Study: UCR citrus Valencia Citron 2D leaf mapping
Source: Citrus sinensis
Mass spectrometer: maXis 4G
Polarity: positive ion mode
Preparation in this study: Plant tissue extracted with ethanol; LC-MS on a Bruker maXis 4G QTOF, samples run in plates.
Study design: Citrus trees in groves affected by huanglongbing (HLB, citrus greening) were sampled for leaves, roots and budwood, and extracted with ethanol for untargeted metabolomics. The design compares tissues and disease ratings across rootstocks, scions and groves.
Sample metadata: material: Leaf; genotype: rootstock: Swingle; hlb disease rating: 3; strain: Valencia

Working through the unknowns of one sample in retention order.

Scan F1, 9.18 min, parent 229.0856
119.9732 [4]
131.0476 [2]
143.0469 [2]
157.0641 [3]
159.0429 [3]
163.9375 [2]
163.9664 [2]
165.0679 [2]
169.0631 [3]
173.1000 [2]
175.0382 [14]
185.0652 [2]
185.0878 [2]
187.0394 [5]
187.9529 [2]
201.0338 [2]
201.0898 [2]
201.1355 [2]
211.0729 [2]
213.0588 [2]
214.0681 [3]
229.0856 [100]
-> Ion formula C14H13O3+; adduct and structure open.

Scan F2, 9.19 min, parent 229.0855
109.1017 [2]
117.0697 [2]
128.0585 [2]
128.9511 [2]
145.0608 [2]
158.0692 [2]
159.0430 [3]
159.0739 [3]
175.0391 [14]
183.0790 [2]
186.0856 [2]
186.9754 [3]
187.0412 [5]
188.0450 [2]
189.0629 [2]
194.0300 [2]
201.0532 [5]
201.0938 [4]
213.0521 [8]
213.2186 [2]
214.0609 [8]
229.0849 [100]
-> Ion formula C14H13O3+; adduct and structure open.

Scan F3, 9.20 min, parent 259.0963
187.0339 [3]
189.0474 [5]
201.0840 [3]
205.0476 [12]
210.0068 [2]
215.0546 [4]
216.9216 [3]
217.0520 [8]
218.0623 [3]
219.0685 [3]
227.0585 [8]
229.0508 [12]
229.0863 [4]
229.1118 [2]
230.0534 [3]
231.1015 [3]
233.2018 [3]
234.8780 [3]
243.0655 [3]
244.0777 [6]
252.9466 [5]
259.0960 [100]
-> Ion formula C15H15O4+; adduct and structure open.

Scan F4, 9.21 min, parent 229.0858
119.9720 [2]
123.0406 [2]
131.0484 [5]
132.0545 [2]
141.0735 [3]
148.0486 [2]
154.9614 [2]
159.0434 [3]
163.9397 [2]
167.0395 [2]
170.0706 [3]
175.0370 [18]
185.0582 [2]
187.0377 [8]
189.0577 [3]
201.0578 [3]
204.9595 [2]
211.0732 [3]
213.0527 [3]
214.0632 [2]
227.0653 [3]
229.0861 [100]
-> Ion formula C14H13O3+; adduct and structure open.

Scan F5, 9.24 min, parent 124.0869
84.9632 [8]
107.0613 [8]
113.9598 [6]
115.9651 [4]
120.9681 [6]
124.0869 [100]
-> C6H10N3+; most likely C6H9N3 as [M+H]+. No structure assigned.

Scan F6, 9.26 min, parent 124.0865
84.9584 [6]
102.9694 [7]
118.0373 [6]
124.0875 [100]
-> Ion formula probably C6H10N3+. This scan alone may not settle the call.

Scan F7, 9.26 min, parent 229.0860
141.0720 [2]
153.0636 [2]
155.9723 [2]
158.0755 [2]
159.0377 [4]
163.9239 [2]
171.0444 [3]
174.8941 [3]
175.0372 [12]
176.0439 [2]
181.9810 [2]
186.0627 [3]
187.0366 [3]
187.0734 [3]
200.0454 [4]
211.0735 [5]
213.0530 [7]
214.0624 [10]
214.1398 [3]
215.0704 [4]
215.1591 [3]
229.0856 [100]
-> Ion formula C14H13O3+; adduct and structure open.

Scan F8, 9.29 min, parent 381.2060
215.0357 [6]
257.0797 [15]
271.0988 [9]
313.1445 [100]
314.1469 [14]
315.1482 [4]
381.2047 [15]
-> C24H29O4+; most likely C24H28O4 as [M+H]+. No structure assigned. Class: Coumarins and derivatives. Confidence 0.87.
Peak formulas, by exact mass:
215.0357 C12H7O4+
257.0797 C15H13O4+
271.0988 C16H15O4+
313.1445 C19H21O4+ (loss of C5H8)
381.2047 C24H29O4+ precursor
Ranked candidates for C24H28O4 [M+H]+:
Ponfolin, C=CC(C)(C)Oc1c2c(c(C(C)(C)C=C)c3oc(=O)ccc13)OC(C)(C)C=C2 (0.48)
Clausarin, C=CC(C)(C)c1cc2c(O)c3c(c(C(C)(C)C=C)c2oc1=O)OC(C)(C)C=C3 (0.06)
something else (0.46)
